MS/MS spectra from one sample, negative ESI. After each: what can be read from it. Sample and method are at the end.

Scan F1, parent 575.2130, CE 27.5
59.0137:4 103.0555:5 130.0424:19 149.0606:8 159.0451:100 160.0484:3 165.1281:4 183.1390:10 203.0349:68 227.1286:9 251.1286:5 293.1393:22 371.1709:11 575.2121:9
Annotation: No confident match or formula.

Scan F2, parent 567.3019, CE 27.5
59.0138:27[C2H3O2-] 71.0138:16[C3H3O2-] 73.0295:5[C3H5O2-] 85.0295:6[C4H5O2-] 89.0245:10[C3H5O3-] 101.0244:12[C4H5O3-] 113.0245:5[C5H5O3-] 327.2173:7[C18H31O5-] 345.2278:4[C18H33O6-] 489.2709:7[C24H41O10- (loss of C2H6O3)] 505.3023:4[C25H45O10- (loss of CH2O3)] 507.2799:15 549.2910:10[C26H45O12- (loss of H2O)] 567.3013:100[C26H47O13- precursor]
Annotation: Ion formula probably C26H47O13-.

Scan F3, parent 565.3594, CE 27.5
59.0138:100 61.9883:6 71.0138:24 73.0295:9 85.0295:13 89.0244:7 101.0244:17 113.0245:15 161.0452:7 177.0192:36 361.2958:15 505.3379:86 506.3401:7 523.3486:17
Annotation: Neutral losses: C2H2O to 523.3486, C2H4O2 to 505.3379. Small ions: 113.0245 C5H5O3-, 101.0244 C4H5O3-, 89.0244 C3H5O3-, 85.0295 C4H5O2-, 73.0295 C3H5O2-, 71.0138 C3H3O2-, 59.0138 C2H3O2-. Often a marker: 113.0245 (hexuronic acid or hexose fragment); isomers are possible.

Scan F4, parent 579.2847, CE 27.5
71.0138:7[C3H3O2-] 78.9860:5[CH3O2S-] 79.9574:11 80.9652:67[HO3S-] 87.0087:3[C3H3O3-] 94.9809:15[CH3O3S-] 101.0243:3[C4H5O3-] 122.9760:5[C2H3O4S-] 134.9760:4[C3H3O4S-] 148.9914:5[C4H5O4S-] 152.9866:6[C3H5O5S-] 164.9863:10[C4H5O5S-] 225.0076:15[C6H9O7S-] 579.2844:100[C27H47O11S- precursor]
Annotation: Likely the lipid SQMG 18:2 (C27H48O11S, [M-H]-).

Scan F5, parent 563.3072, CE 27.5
59.0138:100[C2H3O2-] 61.9883:28 71.0138:32[C3H3O2-] 73.0294:34[C3H5O2-] 101.0242:19[C4H5O3-] 201.0193:65 315.2544:20[C18H35O4-] 353.0651:15 359.2797:23 383.0755:14 477.3051:22 503.3219:14 519.3176:78[C26H47O10- (loss of CO2)] 521.3326:22
Annotation: Ion formula probably C27H47O12-.

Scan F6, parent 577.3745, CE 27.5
99.0088:8[C4H3O3-] 125.0974:7[C8H13O-] 163.1126:7[C11H15O-] 181.1233:19[C11H17O2-] 199.1340:4[C11H19O3-] 207.1024:16[C12H15O3-] 225.1130:45[C12H17O4-] 243.1234:17[C12H19O5-] 277.2170:100[C18H29O2-] 278.2214:5 299.1500:7[C15H23O6-] 317.1603:16[C15H25O7-]
Annotation: Ion C33H53O8-, likely [M-H]- of C33H54O8; structure open. Class: Fatty Acyls.

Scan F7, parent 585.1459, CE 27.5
69.9593:100 87.0086:77[C3H3O3-] 96.9600:25 129.0197:26[C5H5O4-] 135.0449:24[C8H7O2-] 147.0302:22[C5H7O5-] 155.0720:27[C8H11O3-] 356.0449:21 528.0236:29
Annotation: Ion formula probably C25H29O16-.

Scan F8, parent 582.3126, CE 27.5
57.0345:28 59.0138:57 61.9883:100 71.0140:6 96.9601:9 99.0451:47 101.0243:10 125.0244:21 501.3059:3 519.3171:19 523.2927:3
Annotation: Tentative formulas, best first: C26H48NO13- (83% of fragment height). Under C26H48NO13-: main product ions: 125.0244 C6H5O3-, 101.0243 C4H5O3-, 99.0451 C5H7O2-, 71.0140 C3H3O2-, 59.0138 C2H3O2-, 57.0345 C3H5O-.

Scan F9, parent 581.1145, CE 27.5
71.0138:8[C3H3O2-] 108.0219:5 115.0038:28[C4H3O4-] 133.0143:100[C4H5O5-] 135.0452:21[C8H7O2-] 152.0112:3 179.0349:24[C9H7O4-] 220.9591:3 285.0603:4 295.0464:3 568.2831:3
Annotation: Ion formula probably C25H25O16-.

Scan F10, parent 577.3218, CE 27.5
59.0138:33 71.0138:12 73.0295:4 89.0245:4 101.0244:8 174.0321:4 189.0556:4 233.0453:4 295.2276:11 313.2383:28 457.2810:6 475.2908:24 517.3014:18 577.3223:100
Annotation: Neutral losses: C2H4O2 to 517.3014. Tentative formulas, best first: C28H49O12- (91% of fragment height). Under C28H49O12-: main product ions: 517.3014 C26H45O10-, 475.2908 C24H43O9-, 457.2810 C24H41O8-, 313.2383 C18H33O4-, 295.2276 C18H31O3-, 233.0453 C12H9O5-, 189.0556 C11H9O3-, 101.0244 C4H5O3-, 89.0245 C3H5O3-, 73.0295 C3H5O2-, 71.0138 C3H3O2-, 59.0138 C2H3O2-.

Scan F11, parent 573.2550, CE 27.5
59.0138:100[C2H3O2-] 71.0138:20[C3H3O2-] 73.0295:27[C3H5O2-] 83.0139:6[C4H3O2-] 85.0294:5[C4H5O2-] 89.0245:5[C3H5O3-] 101.0244:19[C4H5O3-] 113.0243:7[C5H5O3-] 307.1910:10 339.0874:6 351.0874:10 369.0974:52 529.2650:65[C26H41O11- (loss of CO2)] 530.2691:7
Annotation: Ion C27H41O13-, likely [M-H]- of C27H42O13; structure open.

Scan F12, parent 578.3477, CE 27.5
59.0138:19[C2H3O2-] 61.9883:100 63.9925:10 71.0137:9[C3H3O2-] 78.9591:16[O3P-] 78.9859:10 79.9573:15 80.9652:83 94.9808:21 134.9758:8 164.9863:12 225.0077:14 279.2329:76[C18H31O2-] 504.3093:50[C25H47NO7P- (loss of C3H6O2)]
Annotation: Ion formula probably C28H53NO9P-.

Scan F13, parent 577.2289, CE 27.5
59.0138:36[C2H3O2-] 117.0347:4[C8H5O-] 201.0192:100
Annotation: Ion formula probably C29H37O12-.

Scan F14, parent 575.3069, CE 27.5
59.0138:23[C2H3O2-] 71.0138:11[C3H3O2-] 73.0294:6[C3H5O2-] 85.0295:3[C4H5O2-] 87.0087:2[C3H3O3-] 89.0245:3[C3H5O3-] 101.0244:6[C4H5O3-] 113.0245:3[C5H5O3-] 171.1026:6[C9H15O3-] 353.2332:7[C20H33O5-] 371.2433:14 515.2855:9[C26H43O10- (loss of C2H4O2)] 533.2964:15[C26H45O11- (loss of C2H2O)] 575.3065:100[C28H47O12- precursor]
Annotation: Ion formula probably C28H47O12-.

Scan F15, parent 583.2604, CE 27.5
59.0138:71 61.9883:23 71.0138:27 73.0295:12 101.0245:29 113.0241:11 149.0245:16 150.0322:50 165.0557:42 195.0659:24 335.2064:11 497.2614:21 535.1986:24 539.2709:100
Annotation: Neutral losses: CO2 to 539.2709, C3H2O3 to 497.2614. Small ions: 113.0241 C5H5O3-, 101.0245 C4H5O3-, 73.0295 C3H5O2-, 71.0138 C3H3O2-, 59.0138 C2H3O2-.

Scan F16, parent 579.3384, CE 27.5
59.0138:19[C2H3O2-] 71.0138:9[C3H3O2-] 73.0294:5[C3H5O2-] 85.0295:4[C4H5O2-] 87.0088:2[C3H3O3-] 89.0244:2[C3H5O3-] 101.0244:5[C4H5O3-] 113.0244:3[C5H5O3-] 357.2641:7 375.2747:22 519.3170:11[C26H47O10- (loss of C2H4O2)] 537.3276:21[C26H49O11- (loss of C2H2O)] 538.3304:2 579.3379:100[C28H51O12- precursor]
Annotation: Composition C28H51O12-; not identified further.

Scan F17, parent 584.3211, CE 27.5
60.9931:13[CHO3-] 88.0041:3 88.9881:100[C2HO4-] 89.0245:14[C3H5O3-] 255.2326:4
Annotation: Ion formula probably C26H51NO11P-.

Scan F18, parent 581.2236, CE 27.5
59.0138:100[C2H3O2-] 269.0811:8 299.0926:6[C17H15O5-] 311.0925:8[C18H15O5-] 314.1159:12[C18H18O5-•] 326.1159:8 329.1392:39[C19H21O5-] 341.1394:24[C20H21O5-]
Annotation: Ion formula probably C28H37O13-.

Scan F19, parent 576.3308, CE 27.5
59.0138:25[C2H3O2-] 78.9591:27[O3P-] 152.9958:3 168.0432:3 224.0694:10[C7H15NO5P-] 277.2172:100[C18H29O2-] 278.2204:5 502.2942:75[C25H45NO7P- (loss of C3H6O2)] 503.2981:6
Annotation: Ion C28H51NO9P-, likely [M+CH3COO]- of C26H48NO7P; structure open. Class: Glycerophospholipids.

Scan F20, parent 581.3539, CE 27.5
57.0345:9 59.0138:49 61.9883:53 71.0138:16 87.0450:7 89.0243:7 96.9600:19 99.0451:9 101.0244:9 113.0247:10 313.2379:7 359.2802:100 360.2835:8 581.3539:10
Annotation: Small ions: 113.0247 C5H5O3-, 101.0244 C4H5O3-, 99.0451 C5H7O2-, 89.0243 C3H5O3-, 87.0450 C4H7O2-, 71.0138 C3H3O2-, 59.0138 C2H3O2-, 57.0345 C3H5O-.

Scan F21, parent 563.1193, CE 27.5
61.9882:4 80.9652:4 121.0295:100[C7H5O2-] 179.0349:83[C9H7O4-] 475.1016:4
Annotation: Ion C29H23O12-, likely [M-H]- of C29H24O12; structure open.

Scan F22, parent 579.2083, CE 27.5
59.0138:100[C2H3O2-] 297.0771:8[C17H13O5-] 309.0779:12[C18H13O5-] 309.1134:4 312.1001:9 324.0998:8 327.1235:37[C19H19O5-] 339.1234:35[C20H19O5-]
Annotation: Likely Dehydrodiconiferyl alcohol 4-O-beta-D-glucopyranoside, COc1cc(C2Oc3c(OC)cc(C=CCO)cc3C2CO)ccc1OC1OC(CO)C(O)C(O)C1O or a close isomer (C26H32O11, [M+CH3COO]-). Class: 2-arylbenzofuran flavonoids.
Chance of each structure for C26H32O11 [M+CH3COO]-: Dehydrodiconiferyl alcohol 4-O-beta-D-glucopyranoside, COc1cc(C2Oc3c(OC)cc(C=CCO)cc3C2CO)ccc1OC1OC(CO)C(O)C(O)C1O (36%); COc1cc(C2Oc3c(OC)cc(C=CCO)cc3C2COC2OC(CO)C(O)C(O)C2O)ccc1O (10%); COc1cc(C2Oc3c(OC)cc(C=CCOC4OC(CO)C(O)C(O)C4O)cc3C2CO)ccc1O (10%); COc1cc(C2Oc3c(OC)cc(C4(O)CC4)cc3C2CO)ccc1OC1OC(CO)C(O)C(O)C1O (4%); other (40%)

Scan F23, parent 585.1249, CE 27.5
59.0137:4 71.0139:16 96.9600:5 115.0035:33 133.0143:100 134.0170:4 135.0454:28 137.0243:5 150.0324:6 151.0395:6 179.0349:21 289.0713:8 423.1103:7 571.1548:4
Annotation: Small ions: 137.0243 C7H5O3-, 115.0035 C4H3O4-, 71.0139 C3H3O2-.

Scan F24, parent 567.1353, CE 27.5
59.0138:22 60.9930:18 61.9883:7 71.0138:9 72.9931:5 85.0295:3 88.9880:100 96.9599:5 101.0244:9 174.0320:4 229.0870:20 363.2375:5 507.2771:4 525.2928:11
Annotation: Small ions: 101.0244 C4H5O3-, 71.0138 C3H3O2-, 59.0138 C2H3O2-.

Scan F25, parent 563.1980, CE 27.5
59.0138:20[C2H3O2-] 60.9931:17[CHO3-] 71.0138:6[C3H3O2-] 88.9880:100[C2HO4-] 101.0245:4[C4H5O3-] 135.0452:12[C8H7O2-] 353.0669:7 383.0770:4 503.1901:3
Annotation: Ion formula probably C24H35O15-.

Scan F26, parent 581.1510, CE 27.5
123.0452:31[C7H7O2-] 125.0246:49[C6H5O3-] 167.0350:63[C8H7O4-] 179.0353:23[C9H7O4-] 197.0455:16[C9H9O5-] 209.0456:100[C10H9O5-] 239.0562:98[C11H11O6-] 269.0669:45[C12H13O7-] 299.0763:20 329.0878:18[C14H17O9-] 371.0771:42[C19H15O8-] 401.0871:34 461.1093:19[C22H21O11-] 581.1473:16[C26H29O15- precursor]
Annotation: Likely O=C1CC(c2ccc(O)c(O)c2)Oc2c1c(OC1OC(CO)C(O)C(O)C1O)cc(O)c2C1OCC(O)C(O)C1O or a close isomer (C26H30O15, [M-H]-).

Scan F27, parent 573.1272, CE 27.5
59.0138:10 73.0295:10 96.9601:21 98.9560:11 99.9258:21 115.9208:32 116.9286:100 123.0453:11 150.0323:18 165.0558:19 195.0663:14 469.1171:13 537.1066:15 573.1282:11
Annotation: Neutral losses: 2 H2O to 537.1066. Small ions: 123.0453 C7H7O2-, 73.0295 C3H5O2-, 59.0138 C2H3O2-.

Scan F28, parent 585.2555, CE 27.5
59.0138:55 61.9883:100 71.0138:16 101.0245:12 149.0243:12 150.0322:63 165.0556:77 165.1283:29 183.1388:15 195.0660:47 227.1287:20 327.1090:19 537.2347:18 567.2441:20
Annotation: Small ions: 165.1283 C11H17O-, 149.0243 C8H5O3-, 101.0245 C4H5O3-, 71.0138 C3H3O2-, 59.0138 C2H3O2-.

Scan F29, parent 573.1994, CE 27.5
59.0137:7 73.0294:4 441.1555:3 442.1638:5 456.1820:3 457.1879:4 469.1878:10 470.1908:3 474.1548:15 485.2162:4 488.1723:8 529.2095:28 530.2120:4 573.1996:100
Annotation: Neutral losses: CO2 to 529.2095. Small ions: 73.0294 C3H5O2-, 59.0137 C2H3O2-. Tentative formulas, best first: C30H29N4O8- (87% of fragment height).

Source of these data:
Study organism: Ficus carica
Instrument: Q Exactive
Data set: Reference metabolome of Ficus carica, several tissues, redundant spectra removed
